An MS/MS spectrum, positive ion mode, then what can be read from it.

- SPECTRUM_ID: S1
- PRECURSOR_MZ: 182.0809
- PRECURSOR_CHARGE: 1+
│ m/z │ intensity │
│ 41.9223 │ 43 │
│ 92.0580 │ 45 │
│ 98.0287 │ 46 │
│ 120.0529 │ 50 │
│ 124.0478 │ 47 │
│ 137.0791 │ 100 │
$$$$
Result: The ion is C9H12NO3+. This scan alone may not settle the call. Much of the strong signal is not assigned to this ion. Retention time: 7.5 min. Energy setting: 50.

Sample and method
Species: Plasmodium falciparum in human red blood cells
Instrument: Thermo Orbitrap Exploris 240
Sample: treatment: vehicle (DMSO); health: infected; material: red blood cells; time: 8 h; strain: PfD7-GFP; chromatography: HILIC; Atlantis Premier BEH Z-HILIC (100 x 2.1mm, 1.7um)
Title: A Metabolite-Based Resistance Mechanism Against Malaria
